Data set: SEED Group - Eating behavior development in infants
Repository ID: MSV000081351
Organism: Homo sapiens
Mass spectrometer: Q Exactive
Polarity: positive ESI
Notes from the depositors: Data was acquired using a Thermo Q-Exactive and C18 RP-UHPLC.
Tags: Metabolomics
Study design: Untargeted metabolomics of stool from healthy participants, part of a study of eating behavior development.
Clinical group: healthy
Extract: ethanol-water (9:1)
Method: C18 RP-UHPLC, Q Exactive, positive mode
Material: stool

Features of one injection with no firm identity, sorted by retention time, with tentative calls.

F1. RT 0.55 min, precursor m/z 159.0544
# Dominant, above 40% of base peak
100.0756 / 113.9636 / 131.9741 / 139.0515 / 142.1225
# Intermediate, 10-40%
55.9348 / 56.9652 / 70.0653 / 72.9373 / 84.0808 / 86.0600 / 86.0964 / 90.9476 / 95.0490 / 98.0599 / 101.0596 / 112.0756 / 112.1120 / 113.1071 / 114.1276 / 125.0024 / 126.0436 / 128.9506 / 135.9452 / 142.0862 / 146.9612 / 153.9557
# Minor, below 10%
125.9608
Low-mass fragments fit 101.0596 C5H9O2+, 98.0599 C5H8NO+, 95.0490 C6H7O+, 86.0600 C4H8NO+, 84.0808 C5H10N+.

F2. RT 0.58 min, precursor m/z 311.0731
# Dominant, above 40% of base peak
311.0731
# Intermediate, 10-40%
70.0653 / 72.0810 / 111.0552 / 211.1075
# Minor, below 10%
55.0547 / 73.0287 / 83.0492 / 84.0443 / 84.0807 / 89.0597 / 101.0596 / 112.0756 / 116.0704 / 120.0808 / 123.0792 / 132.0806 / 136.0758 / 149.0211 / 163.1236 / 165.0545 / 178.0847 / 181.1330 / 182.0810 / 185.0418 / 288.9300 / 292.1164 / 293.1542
Tentative formulas, best first: C10H19N2O5S2+ (87% of fragment height). Neutral losses: C6H10O5 to 149.0211. Low-mass fragments fit 132.0806 C9H10N+, 116.0704 C5H10NO2+, 111.0552 C5H7N2O+, 101.0596 C5H9O2+, 89.0597 C4H9O2+, 84.0807 C5H10N+, 84.0443 C4H6NO+, 83.0492 C5H7O+, 73.0287 C3H5O2+, 72.0810 C4H10N+, 70.0653 C4H8N+, 55.0547 C4H7+. Possible markers: 89.0597 (polyethylene glycol unit), 84.0807 (lysine or pipecolate immonium), 84.0443 (glutamate or glutamine fragment).

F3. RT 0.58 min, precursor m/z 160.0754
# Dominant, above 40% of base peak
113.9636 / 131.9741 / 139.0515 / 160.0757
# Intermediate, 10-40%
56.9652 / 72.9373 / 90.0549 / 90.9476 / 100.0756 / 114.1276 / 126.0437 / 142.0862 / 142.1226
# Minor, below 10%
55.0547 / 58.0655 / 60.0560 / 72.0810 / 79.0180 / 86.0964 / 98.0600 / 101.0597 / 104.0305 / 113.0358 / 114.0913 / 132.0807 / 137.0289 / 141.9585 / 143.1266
Ion formula C10H10NO+; adduct and structure open. A better scan would help confirm this. Much of the strong signal is not assigned to this ion.

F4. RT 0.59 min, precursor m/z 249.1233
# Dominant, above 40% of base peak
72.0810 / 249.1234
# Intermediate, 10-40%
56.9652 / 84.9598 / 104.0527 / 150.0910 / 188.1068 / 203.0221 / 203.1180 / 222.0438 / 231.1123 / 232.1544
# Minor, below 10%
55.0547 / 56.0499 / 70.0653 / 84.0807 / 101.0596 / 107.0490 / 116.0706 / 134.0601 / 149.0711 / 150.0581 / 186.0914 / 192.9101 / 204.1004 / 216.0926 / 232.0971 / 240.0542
Tentative composition C13H17N2O3+. (p = 0.81).
Peak assignments: 55.0547 = C4H7+; 56.0499 = C3H6N+; 70.0653 = C4H8N+; 72.0810 = C4H10N+; 84.0807 = C5H10N+; 101.0596 = C5H9O2+; 107.0490 = C7H7O+; 116.0706 = C5H10NO2+; 134.0601 = C8H8NO+; 149.0711 = C8H9N2O+; 150.0910 = C9H12NO+ (loss of C4H5NO2); 186.0914 = C12H12NO+ (loss of CH5NO2); 188.1068 = C12H14NO+ (loss of CH3NO2); 203.1180 = C12H15N2O+ (loss of CH2O2); 231.1123 = C13H15N2O2+ (loss of H2O); 232.0971 = C13H14NO3+ (loss of NH3); 249.1234 = precursor

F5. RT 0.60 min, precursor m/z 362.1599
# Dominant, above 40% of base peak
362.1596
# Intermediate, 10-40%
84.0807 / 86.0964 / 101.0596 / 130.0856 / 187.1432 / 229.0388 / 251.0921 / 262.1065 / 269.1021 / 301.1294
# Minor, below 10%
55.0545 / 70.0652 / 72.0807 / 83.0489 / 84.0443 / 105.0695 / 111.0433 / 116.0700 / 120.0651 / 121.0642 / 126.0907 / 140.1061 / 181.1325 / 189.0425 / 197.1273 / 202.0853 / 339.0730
Tentative composition C19H24NO6+. (p = 0.57).
Structure candidates for C19H23NO6 [M+H]+, most likely first: CCN(CC)C(=O)COc1ccc2c(C)c(CC(=O)OC)c(=O)oc2c1 (19%); other (81%)
Peak assignments: 55.0545 = C4H7+; 70.0652 = C4H8N+; 72.0807 = C4H10N+; 83.0489 = C5H7O+; 84.0443 = C4H6NO+; 84.0807 = C5H10N+; 86.0964 = C5H12N+; 101.0596 = C5H9O2+; 105.0695 = C8H9+; 111.0433 = C6H7O2+; 116.0700 = C5H10NO2+; 120.0651 = C4H10NO3+; 121.0642 = C8H9O+; 126.0907 = C7H12NO+; 130.0856 = C6H12NO2+; 140.1061 = C8H14NO+; 189.0425 = C10H7NO3+•; 202.0853 = C12H12NO2+; 251.0921 = C13H15O5+; 262.1065 = C14H16NO4+; 269.1021 = C13H17O6+ (loss of C6H7N); 301.1294 = C17H19NO4+•; 362.1596 = precursor

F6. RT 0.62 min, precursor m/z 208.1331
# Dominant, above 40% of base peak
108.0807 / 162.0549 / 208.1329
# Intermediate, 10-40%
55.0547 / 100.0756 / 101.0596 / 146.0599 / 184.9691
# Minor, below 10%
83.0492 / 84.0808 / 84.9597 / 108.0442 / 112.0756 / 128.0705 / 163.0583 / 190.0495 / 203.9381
Tentative composition C12H18NO2+. (p = 0.69).
Peak assignments: 55.0547 = C4H7+; 83.0492 = C5H7O+; 84.0808 = C5H10N+; 100.0756 = C5H10NO+; 101.0596 = C5H9O2+; 108.0442 = C6H6NO+; 108.0807 = C7H10N+; 112.0756 = C6H10NO+ (loss of C6H8O); 128.0705 = C6H10NO2+ (loss of C6H8); 146.0599 = C9H8NO+ (loss of C3H10O); 208.1329 = precursor

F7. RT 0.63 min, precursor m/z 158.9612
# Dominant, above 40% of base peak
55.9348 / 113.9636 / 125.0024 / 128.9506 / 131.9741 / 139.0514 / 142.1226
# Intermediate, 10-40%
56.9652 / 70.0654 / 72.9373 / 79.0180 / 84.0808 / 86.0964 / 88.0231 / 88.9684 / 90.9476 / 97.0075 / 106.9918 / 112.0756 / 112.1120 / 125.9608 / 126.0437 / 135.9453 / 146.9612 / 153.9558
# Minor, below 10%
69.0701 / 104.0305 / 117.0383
Reads as iron adduct ion (FeC3H5NO3+). (p = 0.96)

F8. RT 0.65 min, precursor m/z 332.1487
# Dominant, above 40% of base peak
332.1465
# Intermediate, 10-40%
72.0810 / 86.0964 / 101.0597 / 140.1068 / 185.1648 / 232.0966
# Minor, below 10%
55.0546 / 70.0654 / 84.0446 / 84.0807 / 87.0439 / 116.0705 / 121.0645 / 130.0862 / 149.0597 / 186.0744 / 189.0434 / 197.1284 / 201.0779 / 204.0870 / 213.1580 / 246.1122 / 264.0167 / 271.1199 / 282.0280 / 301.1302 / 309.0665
Tentative formulas, best first: C18H22NO5+ (78% of fragment height). If C18H22NO5+: assigned ions: 246.1122 C14H16NO3+, 232.0966 C13H14NO3+, 204.0870 C8H14NO5+, 149.0597 C9H9O2+, 140.1068 C8H14NO+, 130.0862 C6H12NO2+, 121.0645 C8H9O+, 116.0705 C5H10NO2+, 101.0597 C5H9O2+, 87.0439 C4H7O2+, 86.0964 C5H12N+, 84.0807 C5H10N+, 84.0446 C4H6NO+, 72.0810 C4H10N+, 70.0654 C4H8N+, 55.0546 C4H7+.

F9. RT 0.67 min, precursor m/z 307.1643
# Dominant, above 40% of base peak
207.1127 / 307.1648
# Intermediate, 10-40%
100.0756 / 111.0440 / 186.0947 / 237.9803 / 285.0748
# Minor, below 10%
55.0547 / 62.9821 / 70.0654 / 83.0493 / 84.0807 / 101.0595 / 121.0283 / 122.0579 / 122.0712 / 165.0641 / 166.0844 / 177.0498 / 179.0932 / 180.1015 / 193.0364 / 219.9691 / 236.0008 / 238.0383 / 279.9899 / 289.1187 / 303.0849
Tentative composition C16H23N2O4+. (p = 0.57).
Peak assignments: 55.0547 = C4H7+; 70.0654 = C4H8N+; 83.0493 = C5H7O+; 84.0807 = C5H10N+; 100.0756 = C5H10NO+; 101.0595 = C5H9O2+; 111.0440 = C6H7O2+; 121.0283 = C7H5O2+; 179.0932 = C10H13NO2+•; 180.1015 = C10H14NO2+; 193.0364 = C9H7NO4+•; 207.1127 = C11H15N2O2+; 307.1648 = precursor

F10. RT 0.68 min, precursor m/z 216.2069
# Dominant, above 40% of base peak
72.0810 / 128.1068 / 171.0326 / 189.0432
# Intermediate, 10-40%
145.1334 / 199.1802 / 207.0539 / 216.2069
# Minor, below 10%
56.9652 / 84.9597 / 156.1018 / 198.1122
C11H26N3O+; most likely C11H25N3O as [M+H]+. No structure assigned. This spectrum alone may not be enough to confirm it. (p = 0.70).
Structure candidates for C11H25N3O [M+H]+, most likely first: CCCC(=O)NCCCNCCCCN (in silico) (8%); N-[3-(4-aminobutylamino)propyl]-2-methylpropanamide, CC(C)C(=O)NCCCNCCCCN (in silico) (3%); other (89%)
Peak assignments: 72.0810 = C4H10N+; 128.1068 = C7H14NO+ (loss of C4H12N2); 145.1334 = C7H17N2O+ (loss of C4H9N); 199.1802 = C11H23N2O+ (loss of NH3); 216.2069 = precursor

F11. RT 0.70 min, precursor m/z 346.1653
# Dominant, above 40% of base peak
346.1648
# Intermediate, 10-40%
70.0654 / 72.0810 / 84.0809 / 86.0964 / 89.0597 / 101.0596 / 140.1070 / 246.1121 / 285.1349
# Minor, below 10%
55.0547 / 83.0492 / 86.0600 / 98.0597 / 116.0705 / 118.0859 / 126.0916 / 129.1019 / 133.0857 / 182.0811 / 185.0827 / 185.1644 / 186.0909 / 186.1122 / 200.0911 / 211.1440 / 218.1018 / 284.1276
Tentative formulas, best first: C19H24NO5+ (96% of fragment height). If C19H24NO5+: assigned ions: 284.1276 C17H18NO3+, 246.1121 C14H16NO3+, 218.1018 C9H16NO5+, 200.0911 C9H14NO4+, 186.1122 C9H16NO3+, 186.0909 C12H12NO+, 182.0811 C9H12NO3+, 101.0596 C5H9O2+, 83.0492 C5H7O+, 55.0547 C4H7+.

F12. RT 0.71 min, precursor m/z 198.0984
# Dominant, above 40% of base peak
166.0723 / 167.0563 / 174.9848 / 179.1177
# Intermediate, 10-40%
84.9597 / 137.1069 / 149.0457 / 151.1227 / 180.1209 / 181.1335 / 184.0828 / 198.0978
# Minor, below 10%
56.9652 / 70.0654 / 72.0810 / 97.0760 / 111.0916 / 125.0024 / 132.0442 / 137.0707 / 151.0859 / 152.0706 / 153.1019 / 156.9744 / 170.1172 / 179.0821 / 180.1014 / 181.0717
Ion formula C7H12N5O2+; adduct and structure open. A better scan would help confirm this.

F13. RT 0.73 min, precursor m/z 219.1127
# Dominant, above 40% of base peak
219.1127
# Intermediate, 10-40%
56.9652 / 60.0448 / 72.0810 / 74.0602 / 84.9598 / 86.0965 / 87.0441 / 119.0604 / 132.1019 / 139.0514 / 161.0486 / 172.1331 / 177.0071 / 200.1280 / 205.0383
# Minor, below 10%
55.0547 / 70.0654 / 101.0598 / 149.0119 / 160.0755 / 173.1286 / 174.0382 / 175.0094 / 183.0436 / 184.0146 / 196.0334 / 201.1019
Tentative composition C12H15N2O2+.

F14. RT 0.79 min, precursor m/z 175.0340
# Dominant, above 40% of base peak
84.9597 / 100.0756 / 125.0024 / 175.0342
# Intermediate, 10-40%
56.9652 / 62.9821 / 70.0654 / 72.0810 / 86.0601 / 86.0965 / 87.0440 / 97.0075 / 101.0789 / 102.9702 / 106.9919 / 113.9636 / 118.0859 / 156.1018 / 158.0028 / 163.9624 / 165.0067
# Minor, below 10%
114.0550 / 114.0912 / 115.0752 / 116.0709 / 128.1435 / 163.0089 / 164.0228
Unknown.

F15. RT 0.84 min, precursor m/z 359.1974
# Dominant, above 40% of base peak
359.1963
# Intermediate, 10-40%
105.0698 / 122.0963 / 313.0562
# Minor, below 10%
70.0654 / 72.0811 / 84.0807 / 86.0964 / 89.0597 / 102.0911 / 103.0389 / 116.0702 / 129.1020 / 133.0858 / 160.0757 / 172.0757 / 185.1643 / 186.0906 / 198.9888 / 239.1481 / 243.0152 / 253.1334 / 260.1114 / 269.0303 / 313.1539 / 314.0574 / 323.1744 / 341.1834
Low-mass fragments fit 129.1020 C6H13N2O+, 122.0963 C8H12N+, 105.0698 C8H9+, 102.0911 C5H12NO+, 89.0597 C4H9O2+, 86.0964 C5H12N+, 84.0807 C5H10N+, 72.0811 C4H10N+, 70.0654 C4H8N+. Possible markers: 86.0964 (leucine or isoleucine immonium).

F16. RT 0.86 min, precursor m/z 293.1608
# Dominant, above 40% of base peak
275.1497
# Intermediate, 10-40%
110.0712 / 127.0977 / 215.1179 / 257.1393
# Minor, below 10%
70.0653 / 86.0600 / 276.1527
Tentative composition C14H21N4O3+. A better scan would help confirm this. (p = 0.88).
Peak assignments: 70.0653 = C4H8N+; 86.0600 = C4H8NO+; 110.0712 = C5H8N3+; 127.0977 = C5H11N4+; 215.1179 = C13H15N2O+ (loss of CH6N2O2); 257.1393 = C14H17N4O+ (loss of 2 H2O); 275.1497 = C14H19N4O2+ (loss of H2O)

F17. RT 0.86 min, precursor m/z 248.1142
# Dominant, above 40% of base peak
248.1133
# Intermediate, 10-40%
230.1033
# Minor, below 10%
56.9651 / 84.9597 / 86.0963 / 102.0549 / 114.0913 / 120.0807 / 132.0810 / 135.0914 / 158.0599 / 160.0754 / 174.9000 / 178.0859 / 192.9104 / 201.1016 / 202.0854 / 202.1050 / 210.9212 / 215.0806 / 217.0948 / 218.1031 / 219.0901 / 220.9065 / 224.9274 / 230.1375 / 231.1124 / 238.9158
Neutral losses: H2O to 230.1033, CH2O to 218.1031. Low-mass fragments fit 135.0914 C8H11N2+, 132.0810 C9H10N+, 120.0807 C8H10N+, 114.0913 C6H12NO+, 102.0549 C4H8NO2+, 86.0963 C5H12N+. Possible markers: 120.0807 (phenylalanine immonium).

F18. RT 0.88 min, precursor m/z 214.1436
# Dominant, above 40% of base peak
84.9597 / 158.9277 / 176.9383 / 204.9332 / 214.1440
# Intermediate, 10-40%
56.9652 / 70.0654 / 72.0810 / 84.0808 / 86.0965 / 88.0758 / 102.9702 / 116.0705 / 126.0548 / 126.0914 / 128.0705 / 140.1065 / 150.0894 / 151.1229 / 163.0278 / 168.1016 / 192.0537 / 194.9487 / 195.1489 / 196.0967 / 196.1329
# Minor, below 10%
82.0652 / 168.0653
Ion formula C11H20NO3+; adduct and structure open. A better scan would help confirm this. Much of the strong signal is not assigned to this ion.

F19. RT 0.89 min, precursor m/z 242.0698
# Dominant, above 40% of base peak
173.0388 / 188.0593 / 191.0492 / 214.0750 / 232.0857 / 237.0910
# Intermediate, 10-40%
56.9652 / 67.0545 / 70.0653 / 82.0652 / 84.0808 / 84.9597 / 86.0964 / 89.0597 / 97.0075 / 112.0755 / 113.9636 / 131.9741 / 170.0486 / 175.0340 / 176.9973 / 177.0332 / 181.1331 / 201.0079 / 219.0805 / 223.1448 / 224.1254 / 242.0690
Neutral losses: CO to 214.0750. Low-mass fragments fit 112.0755 C6H10NO+, 89.0597 C4H9O2+, 86.0964 C5H12N+, 84.0808 C5H10N+, 82.0652 C5H8N+, 70.0653 C4H8N+, 67.0545 C5H7+. Possible markers: 89.0597 (polyethylene glycol unit), 86.0964 (leucine or isoleucine immonium), 84.0808 (lysine or pipecolate immonium).
